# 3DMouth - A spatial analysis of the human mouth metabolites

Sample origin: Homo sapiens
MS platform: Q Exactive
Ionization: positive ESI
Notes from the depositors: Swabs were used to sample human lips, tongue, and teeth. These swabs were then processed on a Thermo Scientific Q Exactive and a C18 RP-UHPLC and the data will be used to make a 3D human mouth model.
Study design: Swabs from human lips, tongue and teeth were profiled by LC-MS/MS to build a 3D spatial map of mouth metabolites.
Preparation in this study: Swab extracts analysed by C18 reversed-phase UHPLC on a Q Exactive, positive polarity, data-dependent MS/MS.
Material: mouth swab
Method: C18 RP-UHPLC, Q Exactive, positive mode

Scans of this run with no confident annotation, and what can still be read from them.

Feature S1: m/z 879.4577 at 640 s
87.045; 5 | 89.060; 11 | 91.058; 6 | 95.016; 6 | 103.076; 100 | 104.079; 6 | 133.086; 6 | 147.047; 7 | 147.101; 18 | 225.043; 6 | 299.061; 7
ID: By mass alone: 103.076 C5H11O2+, 89.060 C4H9O2+.

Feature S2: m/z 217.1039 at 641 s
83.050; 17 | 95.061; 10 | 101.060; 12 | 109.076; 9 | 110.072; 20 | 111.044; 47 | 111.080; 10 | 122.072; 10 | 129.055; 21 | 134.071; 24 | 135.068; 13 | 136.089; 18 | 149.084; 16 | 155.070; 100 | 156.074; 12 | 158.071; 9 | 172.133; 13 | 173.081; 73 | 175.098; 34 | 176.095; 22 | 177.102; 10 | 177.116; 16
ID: No annotation.

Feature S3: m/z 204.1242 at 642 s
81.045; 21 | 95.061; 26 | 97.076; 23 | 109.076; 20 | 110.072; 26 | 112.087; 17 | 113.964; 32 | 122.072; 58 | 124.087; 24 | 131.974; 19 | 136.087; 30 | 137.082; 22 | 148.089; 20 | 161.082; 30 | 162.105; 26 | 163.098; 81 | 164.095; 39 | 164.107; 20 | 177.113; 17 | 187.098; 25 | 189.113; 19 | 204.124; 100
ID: Ion formula C10H14N5+; adduct and structure open. This scan alone may not settle the call. Estimated probability 0.98.
Annotated peaks: 204.124 precursor; 187.098 C10H11N4+ (loss of NH3); 164.107 C8H12N4+•; 163.098 C8H11N4+ (loss of C2H3N); 161.082 C8H9N4+ (loss of C2H5N); 137.082 C6H9N4+ (loss of C4H5N); 136.087 C7H10N3+ (loss of C3H4N2); 124.087 C6H10N3+ (loss of C4H4N2); 122.072 C6H8N3+ (loss of C4H6N2); 112.087 C5H10N3+ (loss of C5H4N2); 110.072 C5H8N3+ (loss of C5H6N2); 109.076 C6H9N2+ (loss of C4H5N3); 97.076 C5H9N2+; 95.061 C5H7N2+; 81.045 C4H5N2+

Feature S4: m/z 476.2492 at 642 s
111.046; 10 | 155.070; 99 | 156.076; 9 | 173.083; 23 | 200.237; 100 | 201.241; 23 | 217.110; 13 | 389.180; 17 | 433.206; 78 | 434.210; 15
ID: Tentative formulas, best first: C22H38NO10+ (score 0.57, explains 62%). The first would be C22H34O10 as [M+NH4]+. Under C22H38NO10+: assigned ions: 433.206 C20H33O10+, 389.180 C18H29O9+, 200.237 C13H30N+.

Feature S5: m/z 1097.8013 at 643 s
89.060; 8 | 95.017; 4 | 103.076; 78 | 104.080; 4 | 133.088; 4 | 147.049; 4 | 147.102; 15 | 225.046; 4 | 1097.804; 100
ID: By mass alone: 103.076 C5H11O2+, 89.060 C4H9O2+.

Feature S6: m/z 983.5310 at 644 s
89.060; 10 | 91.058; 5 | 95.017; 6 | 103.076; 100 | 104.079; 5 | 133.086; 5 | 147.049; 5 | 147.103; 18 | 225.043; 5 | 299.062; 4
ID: By mass alone: 103.076 C5H11O2+, 89.060 C4H9O2+.

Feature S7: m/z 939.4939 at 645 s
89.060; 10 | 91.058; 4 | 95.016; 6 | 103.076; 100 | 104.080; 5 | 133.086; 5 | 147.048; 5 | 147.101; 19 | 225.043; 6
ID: By mass alone: 103.076 C5H11O2+, 89.060 C4H9O2+.

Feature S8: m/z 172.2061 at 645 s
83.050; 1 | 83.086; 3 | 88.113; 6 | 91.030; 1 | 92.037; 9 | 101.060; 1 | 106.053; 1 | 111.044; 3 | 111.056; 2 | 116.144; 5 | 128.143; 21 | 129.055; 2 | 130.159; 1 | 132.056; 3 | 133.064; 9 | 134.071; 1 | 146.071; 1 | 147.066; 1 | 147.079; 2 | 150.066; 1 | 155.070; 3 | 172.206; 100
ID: Ion C11H26N+, likely [M+H]+ of C11H25N; structure open. Likely class: Organonitrogen compounds. This scan alone may not settle the call. Estimated probability 0.78.
Annotated peaks: 172.206 precursor; 130.159 C8H20N+ (loss of C3H6); 128.143 C8H18N+ (loss of C3H8); 116.144 C7H18N+ (loss of C4H8); 88.113 C5H14N+ (loss of C6H12); 83.086 C6H11+ (loss of C5H15N)

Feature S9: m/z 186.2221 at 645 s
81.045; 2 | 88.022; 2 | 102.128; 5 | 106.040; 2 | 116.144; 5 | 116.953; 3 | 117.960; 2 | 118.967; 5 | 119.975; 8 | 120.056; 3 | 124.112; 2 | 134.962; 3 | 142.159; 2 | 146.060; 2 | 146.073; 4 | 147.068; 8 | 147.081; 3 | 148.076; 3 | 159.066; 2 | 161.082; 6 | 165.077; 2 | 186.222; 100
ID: Ion formula probably C12H28N+.

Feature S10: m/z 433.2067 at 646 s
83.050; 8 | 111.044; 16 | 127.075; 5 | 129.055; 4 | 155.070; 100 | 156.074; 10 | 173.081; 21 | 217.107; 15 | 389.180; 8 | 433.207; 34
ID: [M+H]+ of C20H32O10; best candidate, uncertain: 1,4,7,14,17,20-hexaoxacyclohexacosane-8,13,21,26-tetrone, O=C1CCCCC(=O)OCCOCCOC(=O)CCCCC(=O)OCCOCCO1. Likely class: Carboxylic acids and derivatives. Estimated probability 0.67.
Structure candidates for C20H32O10 [M+H]+, most likely first: 1,4,7,14,17,20-hexaoxacyclohexacosane-8,13,21,26-tetrone, O=C1CCCCC(=O)OCCOCCOC(=O)CCCCC(=O)OCCOCCO1 (0.67); something else (0.33)
Annotated peaks: 433.207 precursor; 389.180 C18H29O9+ (loss of C2H4O); 217.107 C10H17O5+; 173.081 C8H13O4+; 129.055 C6H9O3+; 127.075 C7H11O2+; 111.044 C6H7O2+; 83.050 C5H7O+

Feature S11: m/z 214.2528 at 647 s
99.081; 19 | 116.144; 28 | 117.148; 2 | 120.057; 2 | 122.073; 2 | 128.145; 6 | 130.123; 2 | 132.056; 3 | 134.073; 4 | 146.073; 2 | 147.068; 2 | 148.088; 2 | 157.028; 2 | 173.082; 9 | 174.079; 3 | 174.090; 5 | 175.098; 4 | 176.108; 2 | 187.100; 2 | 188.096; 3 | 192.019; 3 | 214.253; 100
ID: Ion formula probably C14H32N+. This scan alone may not settle the call.

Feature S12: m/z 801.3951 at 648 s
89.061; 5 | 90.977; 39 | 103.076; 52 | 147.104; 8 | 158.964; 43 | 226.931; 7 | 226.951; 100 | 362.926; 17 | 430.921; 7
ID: By mass alone: 103.076 C5H11O2+, 89.061 C4H9O2+.

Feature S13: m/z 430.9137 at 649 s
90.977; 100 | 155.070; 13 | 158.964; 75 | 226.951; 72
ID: Probably not a sample metabolite as such: salt cluster ion, C6H6O12Na7+. Estimated probability 0.84.

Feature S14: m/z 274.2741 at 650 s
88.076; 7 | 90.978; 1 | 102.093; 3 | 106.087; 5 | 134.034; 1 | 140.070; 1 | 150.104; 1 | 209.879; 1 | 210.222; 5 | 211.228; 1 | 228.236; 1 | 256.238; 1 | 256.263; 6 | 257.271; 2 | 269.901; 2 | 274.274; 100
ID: Ion formula C16H36NO2+; adduct and structure open. This scan alone may not settle the call. Estimated probability 0.91.
Annotated peaks: 274.274 precursor; 256.263 C16H34NO+ (loss of H2O); 210.222 C14H28N+ (loss of C2H8O2)

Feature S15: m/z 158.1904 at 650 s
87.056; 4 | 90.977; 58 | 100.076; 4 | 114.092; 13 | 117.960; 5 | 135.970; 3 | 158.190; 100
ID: Reads as inorganic or metal-containing ion. This scan alone may not settle the call. Estimated probability 0.76.

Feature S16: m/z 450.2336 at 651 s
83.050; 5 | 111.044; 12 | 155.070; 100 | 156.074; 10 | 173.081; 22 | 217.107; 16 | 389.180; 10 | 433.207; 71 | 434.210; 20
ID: [M+NH4]+ of C20H32O10, probably 1,4,7,14,17,20-hexaoxacyclohexacosane-8,13,21,26-tetrone, O=C1CCCCC(=O)OCCOCCOC(=O)CCCCC(=O)OCCOCCO1. Likely class: Carboxylic acids and derivatives. Estimated probability 0.74.
Structure candidates for C20H32O10 [M+NH4]+, most likely first: 1,4,7,14,17,20-hexaoxacyclohexacosane-8,13,21,26-tetrone, O=C1CCCCC(=O)OCCOCCOC(=O)CCCCC(=O)OCCOCCO1 (0.74); something else (0.26)
Annotated peaks: 433.207 C20H33O10+ (loss of NH3); 389.180 C18H29O9+ (loss of C2H7NO); 217.107 C10H17O5+; 173.081 C8H13O4+; 111.044 C6H7O2+; 83.050 C5H7O+

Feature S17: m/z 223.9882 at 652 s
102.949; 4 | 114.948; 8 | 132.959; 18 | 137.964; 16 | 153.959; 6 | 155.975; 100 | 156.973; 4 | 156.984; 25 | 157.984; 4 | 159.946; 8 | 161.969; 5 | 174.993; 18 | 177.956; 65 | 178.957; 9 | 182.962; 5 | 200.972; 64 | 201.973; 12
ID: Reads as inorganic or metal-containing ion. Estimated probability 0.80.

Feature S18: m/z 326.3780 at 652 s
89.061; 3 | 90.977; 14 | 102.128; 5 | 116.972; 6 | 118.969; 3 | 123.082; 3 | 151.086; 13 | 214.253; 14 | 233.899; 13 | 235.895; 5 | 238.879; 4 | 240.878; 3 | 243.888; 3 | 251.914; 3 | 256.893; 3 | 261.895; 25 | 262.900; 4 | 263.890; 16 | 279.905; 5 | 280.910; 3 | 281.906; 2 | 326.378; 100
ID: Ion formula probably C22H48N+. The call may need more than this one scan.

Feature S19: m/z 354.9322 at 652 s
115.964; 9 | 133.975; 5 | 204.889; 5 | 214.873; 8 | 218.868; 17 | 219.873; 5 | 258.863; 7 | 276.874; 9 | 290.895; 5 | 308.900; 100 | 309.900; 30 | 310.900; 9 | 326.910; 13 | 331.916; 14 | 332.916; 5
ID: Reads as inorganic or metal-containing ion. Estimated probability 0.80.

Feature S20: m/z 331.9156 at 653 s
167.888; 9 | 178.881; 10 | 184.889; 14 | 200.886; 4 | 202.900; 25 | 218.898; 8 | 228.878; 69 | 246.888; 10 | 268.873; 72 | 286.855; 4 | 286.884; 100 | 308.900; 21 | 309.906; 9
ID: Reads as inorganic or metal-containing ion. Estimated probability 0.80.

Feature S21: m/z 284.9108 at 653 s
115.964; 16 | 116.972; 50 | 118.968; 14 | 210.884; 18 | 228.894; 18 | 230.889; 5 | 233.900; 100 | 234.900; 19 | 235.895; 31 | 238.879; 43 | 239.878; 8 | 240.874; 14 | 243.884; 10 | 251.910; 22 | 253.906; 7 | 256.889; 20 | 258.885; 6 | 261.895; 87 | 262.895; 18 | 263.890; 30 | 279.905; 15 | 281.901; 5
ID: Reads as inorganic or metal-containing ion. Estimated probability 0.80.

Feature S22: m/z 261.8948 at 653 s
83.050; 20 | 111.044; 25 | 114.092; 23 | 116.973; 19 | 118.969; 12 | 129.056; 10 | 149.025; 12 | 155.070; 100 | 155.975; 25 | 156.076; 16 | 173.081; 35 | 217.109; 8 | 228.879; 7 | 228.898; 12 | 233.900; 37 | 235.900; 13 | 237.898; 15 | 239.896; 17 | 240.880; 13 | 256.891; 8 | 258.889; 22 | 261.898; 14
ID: Reads as inorganic or metal-containing ion. Estimated probability 0.80.
